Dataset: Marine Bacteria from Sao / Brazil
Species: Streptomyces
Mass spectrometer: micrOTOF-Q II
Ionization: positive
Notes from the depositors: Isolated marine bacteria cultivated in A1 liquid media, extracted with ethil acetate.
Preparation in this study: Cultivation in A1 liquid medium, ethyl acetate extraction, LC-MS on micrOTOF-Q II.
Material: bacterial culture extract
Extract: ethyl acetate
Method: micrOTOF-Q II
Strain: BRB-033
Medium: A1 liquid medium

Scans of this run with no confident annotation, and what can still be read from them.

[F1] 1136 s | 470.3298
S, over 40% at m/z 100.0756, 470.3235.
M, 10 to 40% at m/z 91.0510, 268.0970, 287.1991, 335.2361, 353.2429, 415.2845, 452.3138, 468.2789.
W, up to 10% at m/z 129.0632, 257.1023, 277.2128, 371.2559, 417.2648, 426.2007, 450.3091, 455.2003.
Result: Neutral losses: H2O to 452.3138. No formula scored well. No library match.

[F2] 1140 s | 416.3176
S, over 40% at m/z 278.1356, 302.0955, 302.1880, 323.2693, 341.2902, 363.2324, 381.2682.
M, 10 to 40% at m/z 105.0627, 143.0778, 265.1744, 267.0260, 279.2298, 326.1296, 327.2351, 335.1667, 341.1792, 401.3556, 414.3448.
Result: Best ion formula, uncertain: C26H42NO3+. A better scan would help confirm this. Much of the strong signal is not assigned to this ion.

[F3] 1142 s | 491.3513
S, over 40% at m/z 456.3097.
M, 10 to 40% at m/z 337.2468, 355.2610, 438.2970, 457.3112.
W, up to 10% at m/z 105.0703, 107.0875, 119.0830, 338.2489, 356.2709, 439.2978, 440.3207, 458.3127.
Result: Neutral losses: H2O + NH3 to 456.3097. Ranked ion formulas (unconfirmed): C28H47N2O5+ (83% of fragment height). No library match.

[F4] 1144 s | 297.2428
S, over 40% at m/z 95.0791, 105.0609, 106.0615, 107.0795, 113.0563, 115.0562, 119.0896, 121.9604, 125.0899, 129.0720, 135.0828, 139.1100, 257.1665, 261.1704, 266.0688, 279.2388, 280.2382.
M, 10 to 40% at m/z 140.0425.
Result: Best ion formula, uncertain: C18H33O3+. May be an in-source fragment. Much of the strong signal is not assigned to this ion.

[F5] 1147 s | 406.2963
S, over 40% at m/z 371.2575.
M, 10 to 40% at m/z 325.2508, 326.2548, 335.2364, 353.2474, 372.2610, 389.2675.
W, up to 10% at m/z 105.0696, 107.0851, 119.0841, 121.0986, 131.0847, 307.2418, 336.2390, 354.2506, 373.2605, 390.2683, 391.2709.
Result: [M+NH4]+ of C24H36O4; best candidate, uncertain: 3,12-Diketocholanic acid, CC(CCC(=O)O)C1CCC2C3CCC4CC(=O)CCC4(C)C3CC(=O)C12C. Estimated probability 0.61.
Peaks: m/z 105.0696 C8H9+ | m/z 119.0841 C9H11+ | m/z 325.2508 C23H33O+ (CH7NO3 lost) | m/z 335.2364 C24H31O+ (H9NO3 lost) | m/z 353.2474 C24H33O2+ (2 H2O + NH3 lost) | m/z 371.2575 C24H35O3+ (H2O + NH3 lost) | m/z 389.2675 C24H37O4+ (NH3 lost)
Structure candidates for C24H36O4 [M+NH4]+, most likely first: 3,12-Diketocholanic acid, CC(CCC(=O)O)C1CCC2C3CCC4CC(=O)CCC4(C)C3CC(=O)C12C (0.61) | 3,7-Diketocholanic acid, CC(CCC(=O)O)C1CCC2C3C(=O)CC4CC(=O)CCC4(C)C3CCC12C (0.08) | 3,6-Diketocholanic acid, CC(CCC(=O)O)C1CCC2C3CC(=O)C4CC(=O)CCC4(C)C3CCC12C (0.03) | 7,12-Dioxo-5beta-cholan-24-oic acid, CC(CCC(=O)O)C1CCC2C3C(=O)CC4CCCCC4(C)C3CC(=O)C12C (0.03) | not listed (0.25)

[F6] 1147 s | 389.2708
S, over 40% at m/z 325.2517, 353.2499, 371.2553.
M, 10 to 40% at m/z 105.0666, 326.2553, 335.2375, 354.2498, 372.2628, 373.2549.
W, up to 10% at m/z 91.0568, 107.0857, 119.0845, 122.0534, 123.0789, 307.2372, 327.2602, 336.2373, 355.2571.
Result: Likely formula C24H36O4 ([M+H]+, ion C24H37O4+). Estimated probability 0.90.
Peaks: m/z 107.0857 C8H11+ | m/z 119.0845 C9H11+ | m/z 123.0789 C8H11O+ | m/z 307.2372 C23H31+ (CH6O4 lost) | m/z 325.2517 C23H33O+ (CH2O2 + H2O lost) | m/z 335.2375 C24H31O+ (3 H2O lost) | m/z 371.2553 C24H35O3+ (H2O lost)
Structure candidates for C24H36O4 [M+H]+, most likely first: 3,12-Diketocholanic acid, CC(CCC(=O)O)C1CCC2C3CCC4CC(=O)CCC4(C)C3CC(=O)C12C (0.21) | 9(11),(5beta)-Cholenic acid-3alpha-ol-12-one, CC(CCC(=O)O)C1CCC2C3CCC4CC(O)CCC4(C)C3=CC(=O)C12C (0.07) | 3alpha-Hydroxy-12-oxo-5beta-chol-8-en-24-oic Acid, CC(CCC(=O)O)C1CCC2C3=C(CC(=O)C21C)C1(C)CCC(O)CC1CC3 (0.04) | not listed (0.68)

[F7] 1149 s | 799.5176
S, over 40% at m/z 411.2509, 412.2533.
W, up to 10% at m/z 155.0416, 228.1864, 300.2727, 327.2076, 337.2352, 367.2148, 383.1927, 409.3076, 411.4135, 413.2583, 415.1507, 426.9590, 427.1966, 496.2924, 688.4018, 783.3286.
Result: Best ion formula, uncertain: C48H72NaO8+. Estimated probability 0.84.
Peaks: m/z 411.4135 C27H55O2+

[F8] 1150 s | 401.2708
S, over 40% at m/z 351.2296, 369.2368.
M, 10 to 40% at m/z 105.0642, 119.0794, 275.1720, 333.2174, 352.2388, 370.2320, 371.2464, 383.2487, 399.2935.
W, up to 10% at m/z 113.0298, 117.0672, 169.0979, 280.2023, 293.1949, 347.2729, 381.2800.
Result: Best ion formula, uncertain: C25H37O4+. Likely class: Steroids and steroid derivatives. Estimated probability 0.69.
Peaks: m/z 333.2174 C24H29O+ (CH8O3 lost) | m/z 351.2296 C24H31O2+ (CH6O2 lost) | m/z 369.2368 C24H33O3+ (CH4O lost)

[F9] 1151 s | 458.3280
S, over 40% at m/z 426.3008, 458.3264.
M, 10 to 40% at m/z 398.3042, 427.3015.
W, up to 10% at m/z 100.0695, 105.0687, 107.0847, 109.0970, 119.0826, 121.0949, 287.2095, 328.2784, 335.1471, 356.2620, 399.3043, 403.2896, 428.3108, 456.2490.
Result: Neutral losses: CH4O to 426.3008, C2H4O2 to 398.3042. No formula scored well. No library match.

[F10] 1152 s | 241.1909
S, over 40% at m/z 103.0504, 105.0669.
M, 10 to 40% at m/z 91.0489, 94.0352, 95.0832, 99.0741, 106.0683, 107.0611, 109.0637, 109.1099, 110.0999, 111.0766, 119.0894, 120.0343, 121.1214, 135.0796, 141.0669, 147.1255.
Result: Ranked ion formulas (unconfirmed): C13H25N2O2+ (46% of fragment height). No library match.

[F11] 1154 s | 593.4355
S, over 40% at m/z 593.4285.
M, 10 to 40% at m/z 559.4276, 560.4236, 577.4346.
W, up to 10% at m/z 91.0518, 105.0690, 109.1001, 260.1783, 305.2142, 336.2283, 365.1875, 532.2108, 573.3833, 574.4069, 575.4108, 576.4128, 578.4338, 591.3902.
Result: Ranked ion formulas (unconfirmed): C30H62N2O7P+ (65% of fragment height). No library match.

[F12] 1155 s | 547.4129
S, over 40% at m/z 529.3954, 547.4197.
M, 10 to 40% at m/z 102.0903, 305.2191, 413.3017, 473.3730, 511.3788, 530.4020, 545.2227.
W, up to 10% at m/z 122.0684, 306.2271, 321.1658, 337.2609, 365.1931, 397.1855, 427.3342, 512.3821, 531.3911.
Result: Neutral losses: H2O to 529.3954. Ranked ion formulas (unconfirmed): C32H55N2O5+ (70% of fragment height). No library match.

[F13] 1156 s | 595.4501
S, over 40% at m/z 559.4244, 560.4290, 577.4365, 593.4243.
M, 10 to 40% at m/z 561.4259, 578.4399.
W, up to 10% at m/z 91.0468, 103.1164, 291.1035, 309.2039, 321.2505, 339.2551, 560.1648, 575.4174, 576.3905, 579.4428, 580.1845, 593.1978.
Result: Likely formula C37H58N2O4 ([M+H]+, ion C37H59N2O4+). Estimated probability 0.86.
Peaks: m/z 559.4244 C37H55N2O2+ (2 H2O lost) | m/z 577.4365 C37H57N2O3+ (H2O lost)
Structure candidates for C37H58N2O4 [M+H]+, most likely first: CC(CCC(=O)NCCCCCNC(=O)Cc1ccccc1)C1CCC2C3CCC4CC(O)CCC4(C)C3CC(O)C12C (in silico) (0.14) | not listed (0.86)

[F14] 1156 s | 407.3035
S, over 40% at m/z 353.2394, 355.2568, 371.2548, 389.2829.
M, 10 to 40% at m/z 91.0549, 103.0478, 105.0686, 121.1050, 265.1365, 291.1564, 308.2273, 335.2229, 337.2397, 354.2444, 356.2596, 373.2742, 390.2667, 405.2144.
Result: No formula scored well. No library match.

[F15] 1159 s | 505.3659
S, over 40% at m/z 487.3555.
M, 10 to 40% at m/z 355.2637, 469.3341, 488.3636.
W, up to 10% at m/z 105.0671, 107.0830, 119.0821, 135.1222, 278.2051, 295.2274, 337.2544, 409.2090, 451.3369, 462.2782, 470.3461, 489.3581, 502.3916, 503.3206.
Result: Best ion formula, uncertain: C29H49N2O5+. Estimated probability 0.76.
Peaks: m/z 105.0671 C3H9N2O2+ | m/z 119.0821 C4H11N2O2+ | m/z 295.2274 C18H31O3+ | m/z 355.2637 C24H35O2+ (C5H14N2O3 lost) | m/z 451.3369 C27H47O5+ (C2H2N2 lost) | m/z 487.3555 C29H47N2O4+ (H2O lost)

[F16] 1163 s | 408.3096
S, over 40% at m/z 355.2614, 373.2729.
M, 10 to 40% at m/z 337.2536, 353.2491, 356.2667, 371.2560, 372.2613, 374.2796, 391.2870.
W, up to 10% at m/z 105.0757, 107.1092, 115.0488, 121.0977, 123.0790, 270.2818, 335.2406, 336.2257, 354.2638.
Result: [M+NH4]+ of C24H38O4; best candidate, uncertain: 3a,7k-chenodeoxy-cholic-acid, CC(CCC(=O)O)C1CCC2C3C(=O)CC4CC(O)CCC4(C)C3CCC12C. Estimated probability 0.57.
Peaks: m/z 123.0790 C8H11O+ | m/z 337.2536 C24H33O+ (H9NO3 lost) | m/z 354.2638 C20H36NO4+ (C4H6 lost) | m/z 355.2614 C24H35O2+ (2 H2O + NH3 lost) | m/z 373.2729 C24H37O3+ (H2O + NH3 lost)
Structure candidates for C24H38O4 [M+NH4]+, most likely first: 3a,7k-chenodeoxy-cholic-acid, CC(CCC(=O)O)C1CCC2C3C(=O)CC4CC(O)CCC4(C)C3CCC12C (0.57) | 7alpha-hydroxy-3-oxo-5beta-cholan-24-oate, CC(CCC(=O)O)C1CCC2C3C(O)CC4CC(=O)CCC4(C)C3CCC12C (0.12) | not listed (0.31)

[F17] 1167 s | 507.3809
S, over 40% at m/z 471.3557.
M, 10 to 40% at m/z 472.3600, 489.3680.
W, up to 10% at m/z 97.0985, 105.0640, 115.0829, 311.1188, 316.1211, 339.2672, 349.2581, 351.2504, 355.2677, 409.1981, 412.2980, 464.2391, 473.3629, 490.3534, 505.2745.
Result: Likely formula C29H50N2O5 ([M+H]+, ion C29H51N2O5+). Estimated probability 0.83.
Peaks: m/z 105.0640 C3H9N2O2+ | m/z 471.3557 C29H47N2O3+ (2 H2O lost) | m/z 489.3680 C29H49N2O4+ (H2O lost)

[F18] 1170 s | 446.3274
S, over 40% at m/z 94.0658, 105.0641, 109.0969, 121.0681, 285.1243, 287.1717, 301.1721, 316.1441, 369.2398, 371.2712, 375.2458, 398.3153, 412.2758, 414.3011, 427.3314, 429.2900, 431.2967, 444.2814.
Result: Composition C27H44NO4+; not identified further. Another ion of the same compound would help confirm this. Much of the strong signal is not assigned to this ion.

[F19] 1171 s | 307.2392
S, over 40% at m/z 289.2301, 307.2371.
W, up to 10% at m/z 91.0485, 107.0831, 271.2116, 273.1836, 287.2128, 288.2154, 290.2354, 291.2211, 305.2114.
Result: Ranked ion formulas (unconfirmed): C16H36O3P+ (45% of fragment height). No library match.

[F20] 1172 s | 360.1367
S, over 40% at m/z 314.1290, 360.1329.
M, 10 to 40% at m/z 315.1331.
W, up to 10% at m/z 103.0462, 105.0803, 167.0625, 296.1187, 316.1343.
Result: [M+H]+ of C21H17N3O3; best candidate, uncertain: O=C(NC(Cc1ccccc1)C(=O)O)c1nccc2c1[nH]c1ccccc12. Estimated probability 0.64.
Peaks: m/z 314.1290 C20H16N3O+ (CH2O2 lost) | m/z 360.1329 C21H18N3O3+ precursor
Structure candidates for C21H17N3O3 [M+H]+, most likely first: O=C(NC(Cc1ccccc1)C(=O)O)c1nccc2c1[nH]c1ccccc12 (0.64) | O=C(NC(Cc1ccccc1)C(=O)O)c1cc2c(cn1)[nH]c1ccccc12 (0.04) | not listed (0.32)

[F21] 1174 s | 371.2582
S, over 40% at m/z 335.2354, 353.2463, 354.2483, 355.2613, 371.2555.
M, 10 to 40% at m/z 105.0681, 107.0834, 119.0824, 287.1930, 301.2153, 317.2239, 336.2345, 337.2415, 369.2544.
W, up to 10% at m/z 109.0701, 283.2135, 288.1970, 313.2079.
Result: Best ion formula, uncertain: C24H35O3+. The call may need more than this one scan. Estimated probability 0.53.
Peaks: m/z 105.0681 C8H9+ | m/z 107.0834 C8H11+ | m/z 301.2153 C20H29O2+ (C4H6O lost) | m/z 317.2239 C24H29+ (3 H2O lost) | m/z 335.2354 C24H31O+ (2 H2O lost) | m/z 353.2463 C24H33O2+ (H2O lost) | m/z 371.2555 C24H35O3+ precursor

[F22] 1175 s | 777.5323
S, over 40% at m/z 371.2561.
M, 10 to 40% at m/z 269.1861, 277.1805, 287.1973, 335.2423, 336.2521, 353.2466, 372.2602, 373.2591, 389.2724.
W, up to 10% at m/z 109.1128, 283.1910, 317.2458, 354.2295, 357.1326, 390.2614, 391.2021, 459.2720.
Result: No formula scored well. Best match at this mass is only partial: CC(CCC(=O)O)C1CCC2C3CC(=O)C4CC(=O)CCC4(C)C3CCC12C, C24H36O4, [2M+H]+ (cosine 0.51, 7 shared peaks).

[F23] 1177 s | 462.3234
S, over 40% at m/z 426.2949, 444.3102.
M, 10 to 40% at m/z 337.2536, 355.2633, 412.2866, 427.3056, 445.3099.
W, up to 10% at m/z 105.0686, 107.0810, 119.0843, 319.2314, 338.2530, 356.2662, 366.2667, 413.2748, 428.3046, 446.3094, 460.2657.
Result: Likely formula C27H43NO5 ([M+H]+, ion C27H44NO5+). Likely class: Steroids and steroid derivatives. Estimated probability 0.86.
Peaks: m/z 105.0686 C8H9+ | m/z 119.0843 C9H11+ | m/z 337.2536 C24H33O+ (C3H11NO4 lost) | m/z 355.2633 C24H35O2+ (C3H9NO3 lost) | m/z 412.2866 C26H38NO3+ (CH6O2 lost) | m/z 426.2949 C27H40NO3+ (2 H2O lost) | m/z 444.3102 C27H42NO4+ (H2O lost)
Structure candidates for C27H43NO5 [M+H]+, most likely first: COC(=O)CNC(=O)CCC(C)C1CCC2C3C(O)CC4CC(=O)CCC4(C)C3CCC12C (0.34) | COC(=O)CNC(=O)CCC(C)C1CCC2C3CCC4CC(=O)CCC4(C)C3CC(O)C12C (in silico) (0.03) | not listed (0.63)

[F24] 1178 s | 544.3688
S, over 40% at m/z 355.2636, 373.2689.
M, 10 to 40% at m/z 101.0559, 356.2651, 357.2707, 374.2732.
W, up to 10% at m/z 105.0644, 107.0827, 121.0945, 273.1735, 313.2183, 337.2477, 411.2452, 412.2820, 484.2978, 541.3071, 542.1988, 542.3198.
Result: Likely formula C32H46O6 ([M+NH4]+, ion C32H50NO6+). Estimated probability 0.72.
Peaks: m/z 337.2477 C24H33O+ | m/z 355.2636 C24H35O2+ (C8H15NO4 lost) | m/z 373.2689 C24H37O3+ (C8H13NO3 lost) | m/z 484.2978 C29H42NO5+ (C3H8O lost)

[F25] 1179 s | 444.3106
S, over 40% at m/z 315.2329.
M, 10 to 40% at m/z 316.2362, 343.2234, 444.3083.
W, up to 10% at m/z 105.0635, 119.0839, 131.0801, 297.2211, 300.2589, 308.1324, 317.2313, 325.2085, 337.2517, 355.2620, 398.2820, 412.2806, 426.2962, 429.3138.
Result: Best ion formula, uncertain: C27H42NO4+. Another ion of the same compound would help confirm this. Estimated probability 0.74.
Peaks: m/z 119.0839 C9H11+ | m/z 297.2211 C21H29O+ (C6H13NO3 lost) | m/z 315.2329 C21H31O2+ (C6H11NO2 lost) | m/z 337.2517 C24H33O+ (C3H9NO3 lost) | m/z 343.2234 C22H31O3+ (C5H11NO lost) | m/z 355.2620 C24H35O2+ (C3H7NO2 lost) | m/z 412.2806 C26H38NO3+ (CH4O lost) | m/z 426.2962 C27H40NO3+ (H2O lost) | m/z 444.3083 C27H42NO4+ precursor
